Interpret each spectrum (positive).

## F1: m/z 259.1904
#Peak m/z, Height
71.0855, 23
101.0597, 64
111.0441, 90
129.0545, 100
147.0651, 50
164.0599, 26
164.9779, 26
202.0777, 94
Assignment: Peaks explained: 129.0545 C6H9O3+, 111.0441 C6H7O2+, 101.0597 C5H9O2+. Likely Mono(2-ethylhexyl) adipate, CCCCC(CC)COC(=O)CCCCC(=O)O or a close isomer (C14H26O4, [M+H]+). Likely class: Fatty Acyls. Observed at 29.1 min. Collision energy 25.
Chance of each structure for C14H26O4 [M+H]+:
Mono(2-ethylhexyl) adipate, CCCCC(CC)COC(=O)CCCCC(=O)O 0.19
Diisobutyl adipate, CC(C)COC(=O)CCCCC(=O)OCC(C)C 0.04
something else 0.77

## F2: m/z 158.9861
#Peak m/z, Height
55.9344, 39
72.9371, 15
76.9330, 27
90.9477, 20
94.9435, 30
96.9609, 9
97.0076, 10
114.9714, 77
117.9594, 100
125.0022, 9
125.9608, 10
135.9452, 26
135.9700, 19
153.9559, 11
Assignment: Reads as inorganic or metal-containing ion. The spectrum may be mixed. Observed at 35.2 min. Collision energy 25.

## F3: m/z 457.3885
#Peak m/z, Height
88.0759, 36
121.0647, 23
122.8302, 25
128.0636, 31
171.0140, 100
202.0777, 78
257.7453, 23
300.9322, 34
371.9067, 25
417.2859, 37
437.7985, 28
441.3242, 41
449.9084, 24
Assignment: Fragments with one fitting formula: 121.0647 C8H9O+, 88.0759 C4H10NO+. Observed at 25.3 min. Collision energy 25.

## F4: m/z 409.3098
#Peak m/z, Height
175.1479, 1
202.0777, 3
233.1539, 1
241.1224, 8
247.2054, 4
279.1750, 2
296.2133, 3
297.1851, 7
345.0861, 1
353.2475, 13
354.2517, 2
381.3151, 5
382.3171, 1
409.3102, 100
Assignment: Precursor loses CO to 381.3151, C4H8 to 353.2475. Peaks explained: 353.2475 C24H33O2+, 297.1851 C20H25O2+, 241.1224 C16H17O2+. Ion C28H41O2+, likely [M+H]+ of C28H40O2; structure open. Observed at 25.5 min. Collision energy 25.
Chance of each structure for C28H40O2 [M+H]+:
CC(C)(C)C1=CC(=C2C=C(C(C)(C)C)C(=O)C(C(C)(C)C)=C2)C=C(C(C)(C)C)C1=O 0.23
CC(C)(C)C1=CC(=O)C=C(C(C)(C)C)C1=C1C(C(C)(C)C)=CC(=O)C=C1C(C)(C)C 0.08
CCC(C)C1=CC(=C2C=C(C(C)CC)C(=O)C(C(C)CC)=C2)C=C(C(C)CC)C1=O 0.08
CC(C)(C)C1=CC(=C2C=C(C(C)(C)C)C(=O)C(C(C)(C)C)=C2)C(=O)C(C(C)(C)C)=C1 0.05
CC(C)(C)C1=CC(=C2C(C(C)(C)C)=CC(=O)C=C2C(C)(C)C)C=C(C(C)(C)C)C1=O 0.05
something else 0.51

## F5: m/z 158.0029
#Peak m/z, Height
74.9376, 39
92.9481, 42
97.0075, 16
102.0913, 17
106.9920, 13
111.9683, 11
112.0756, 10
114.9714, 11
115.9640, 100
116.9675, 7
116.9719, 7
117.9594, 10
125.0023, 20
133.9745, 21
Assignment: Reads as inorganic or metal-containing ion. The spectrum may be mixed. Observed at 39.1 min. Collision energy 25.

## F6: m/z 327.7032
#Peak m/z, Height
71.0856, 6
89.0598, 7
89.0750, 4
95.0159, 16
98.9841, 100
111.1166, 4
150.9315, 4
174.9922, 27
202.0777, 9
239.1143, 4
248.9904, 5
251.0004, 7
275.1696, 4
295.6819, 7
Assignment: Fragments with one fitting formula: 89.0598 C4H9O2+, 71.0856 C5H11+. The spectrum may be mixed. Observed at 25.2 min. Collision energy 25.

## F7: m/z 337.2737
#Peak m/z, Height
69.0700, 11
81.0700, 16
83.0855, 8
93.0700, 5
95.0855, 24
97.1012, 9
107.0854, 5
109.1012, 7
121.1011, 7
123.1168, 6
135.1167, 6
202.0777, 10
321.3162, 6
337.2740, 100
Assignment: Tentatively the lipid MG 18:2 (C21H38O4, [M+H-H2O]+). Observed at 26.8 min. Collision energy 25.

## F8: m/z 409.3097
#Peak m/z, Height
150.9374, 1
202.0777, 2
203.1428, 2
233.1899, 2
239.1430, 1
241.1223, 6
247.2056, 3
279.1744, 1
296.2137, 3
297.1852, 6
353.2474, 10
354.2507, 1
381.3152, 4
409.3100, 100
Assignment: Precursor loses CO to 381.3152, C4H8 to 353.2474. Ion C28H41O2+, likely [M+H]+ of C28H40O2; structure open. Observed at 26.7 min. Collision energy 25.
Chance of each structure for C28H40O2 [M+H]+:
CC(C)(C)C1=CC(=C2C=C(C(C)(C)C)C(=O)C(C(C)(C)C)=C2)C=C(C(C)(C)C)C1=O 0.24
CC(C)(C)C1=CC(=O)C=C(C(C)(C)C)C1=C1C(C(C)(C)C)=CC(=O)C=C1C(C)(C)C 0.08
CCC(C)C1=CC(=C2C=C(C(C)CC)C(=O)C(C(C)CC)=C2)C=C(C(C)CC)C1=O 0.08
CC(C)(C)C1=CC(=C2C=C(C(C)(C)C)C(=O)C(C(C)(C)C)=C2)C(=O)C(C(C)(C)C)=C1 0.05
CC(C)(C)C1=CC(=C2C(C(C)(C)C)=CC(=O)C=C2C(C)(C)C)C=C(C(C)(C)C)C1=O 0.05
something else 0.50

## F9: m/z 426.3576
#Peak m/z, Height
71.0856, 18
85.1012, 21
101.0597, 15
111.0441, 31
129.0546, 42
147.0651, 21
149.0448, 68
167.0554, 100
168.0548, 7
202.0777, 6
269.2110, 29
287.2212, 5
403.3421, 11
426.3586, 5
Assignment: Reads as siloxane background ion. Observed at 39.2 min. Collision energy 25.

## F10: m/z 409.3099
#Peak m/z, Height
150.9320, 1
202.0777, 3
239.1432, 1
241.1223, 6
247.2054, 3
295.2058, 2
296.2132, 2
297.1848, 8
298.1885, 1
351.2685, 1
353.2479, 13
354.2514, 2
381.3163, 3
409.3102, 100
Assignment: Precursor loses CO to 381.3163, C4H8 to 353.2479. Fragment formulas: 353.2479 C24H33O2+, 297.1848 C20H25O2+, 247.2054 C17H27O+, 241.1223 C16H17O2+. Ion C28H41O2+, likely [M+H]+ of C28H40O2; structure open. Observed at 28.0 min. Collision energy 25.
Chance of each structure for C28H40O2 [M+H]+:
CC(C)(C)C1=CC(=C2C=C(C(C)(C)C)C(=O)C(C(C)(C)C)=C2)C=C(C(C)(C)C)C1=O 0.24
CC(C)(C)C1=CC(=O)C=C(C(C)(C)C)C1=C1C(C(C)(C)C)=CC(=O)C=C1C(C)(C)C 0.08
CCC(C)C1=CC(=C2C=C(C(C)CC)C(=O)C(C(C)CC)=C2)C=C(C(C)CC)C1=O 0.08
CC(C)(C)C1=CC(=C2C=C(C(C)(C)C)C(=O)C(C(C)(C)C)=C2)C(=O)C(C(C)(C)C)=C1 0.05
CC(C)(C)C1=CC(=C2C(C(C)(C)C)=CC(=O)C=C2C(C)(C)C)C=C(C(C)(C)C)C1=O 0.05
something else 0.50

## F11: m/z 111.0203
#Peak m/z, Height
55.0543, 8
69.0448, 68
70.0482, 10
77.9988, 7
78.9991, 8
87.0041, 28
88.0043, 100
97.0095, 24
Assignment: No confident match or formula. Observed at 25.8 min. Collision energy 25.

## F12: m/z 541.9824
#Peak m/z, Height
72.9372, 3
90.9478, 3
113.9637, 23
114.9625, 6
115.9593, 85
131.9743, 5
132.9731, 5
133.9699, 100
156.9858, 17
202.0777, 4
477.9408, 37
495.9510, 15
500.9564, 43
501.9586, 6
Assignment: Reads as inorganic or metal-containing ion. Observed at 35.2 min. Collision energy 25.

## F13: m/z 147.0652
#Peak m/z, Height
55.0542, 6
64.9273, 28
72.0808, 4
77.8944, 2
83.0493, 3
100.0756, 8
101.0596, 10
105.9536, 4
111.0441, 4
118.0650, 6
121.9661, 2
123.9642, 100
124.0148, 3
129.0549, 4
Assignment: Composition C6H11O4+; not identified further. Much of the strong signal is not assigned to this ion. The spectrum may be mixed. Observed at 35.4 min. Collision energy 25.

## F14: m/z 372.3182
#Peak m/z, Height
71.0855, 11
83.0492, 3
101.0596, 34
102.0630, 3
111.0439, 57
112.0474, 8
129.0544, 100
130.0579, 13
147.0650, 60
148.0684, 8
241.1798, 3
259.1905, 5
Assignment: Likely Di(2-ethylhexyl) adipate, CCCCC(CC)COC(=O)CCCCC(=O)OCC(CC)CCCC (C22H42O4, [M+H]+). The selected precursor is its M+1 isotope peak. Observed at 27.1 min. Collision energy 25.

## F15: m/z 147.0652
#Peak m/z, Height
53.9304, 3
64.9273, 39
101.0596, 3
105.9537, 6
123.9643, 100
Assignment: Composition C6H11O4+; not identified further. Much of the strong signal is not assigned to this ion. The spectrum may be mixed. Observed at 27.6 min. Collision energy 25.

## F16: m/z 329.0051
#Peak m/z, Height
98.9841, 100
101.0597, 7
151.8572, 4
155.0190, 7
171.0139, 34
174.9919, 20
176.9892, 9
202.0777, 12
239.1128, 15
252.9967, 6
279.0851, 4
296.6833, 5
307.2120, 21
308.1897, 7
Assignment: Fragments with one fitting formula: 101.0597 C5H9O2+. Tentative formulas, best first: C12H10O9P+ 0.62; C13H10ClO8+ 0.38. The spectrum may be mixed. Observed at 25.6 min. Collision energy 25.

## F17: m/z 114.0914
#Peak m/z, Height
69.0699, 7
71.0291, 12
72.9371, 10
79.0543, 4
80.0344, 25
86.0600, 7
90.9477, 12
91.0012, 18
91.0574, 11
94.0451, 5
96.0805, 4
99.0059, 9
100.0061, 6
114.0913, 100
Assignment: Ion C6H12NO+, likely [M+H]+ of C6H11NO; structure open. The spectrum may be mixed. Observed at 35.3 min. Collision energy 25.

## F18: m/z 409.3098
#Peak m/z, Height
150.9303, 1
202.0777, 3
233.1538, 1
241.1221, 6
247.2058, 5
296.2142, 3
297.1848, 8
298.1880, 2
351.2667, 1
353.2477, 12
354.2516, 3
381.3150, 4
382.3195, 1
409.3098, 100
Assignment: Precursor loses CO to 381.3150, C4H8 to 353.2477. Fragments: 381.3150 C27H41O+, 353.2477 C24H33O2+, 297.1848 C20H25O2+, 247.2058 C17H27O+, 241.1221 C16H17O2+, 233.1538 C15H21O2+. Ion C28H41O2+, likely [M+H]+ of C28H40O2; structure open. Observed at 27.3 min. Collision energy 25.
Chance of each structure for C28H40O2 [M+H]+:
CC(C)(C)C1=CC(=C2C=C(C(C)(C)C)C(=O)C(C(C)(C)C)=C2)C=C(C(C)(C)C)C1=O 0.24
CC(C)(C)C1=CC(=O)C=C(C(C)(C)C)C1=C1C(C(C)(C)C)=CC(=O)C=C1C(C)(C)C 0.08
CCC(C)C1=CC(=C2C=C(C(C)CC)C(=O)C(C(C)CC)=C2)C=C(C(C)CC)C1=O 0.08
CC(C)(C)C1=CC(=C2C=C(C(C)(C)C)C(=O)C(C(C)(C)C)=C2)C(=O)C(C(C)(C)C)=C1 0.05
CC(C)(C)C1=CC(=C2C(C(C)(C)C)=CC(=O)C=C2C(C)(C)C)C=C(C(C)(C)C)C1=O 0.05
something else 0.50

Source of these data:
Source: Homo sapiens
MS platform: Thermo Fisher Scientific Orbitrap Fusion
Material: breast milk
Clinical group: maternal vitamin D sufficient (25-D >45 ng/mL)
Extract: methanol
Run details: sample source: Maternal Breast Milk MS Ionization; chromatography: Reversed phase; Phenomenex Luna C18 (100 mm x 1 mm, 3-micron, 100 angstrom Pore); vitamin d status: High
Study: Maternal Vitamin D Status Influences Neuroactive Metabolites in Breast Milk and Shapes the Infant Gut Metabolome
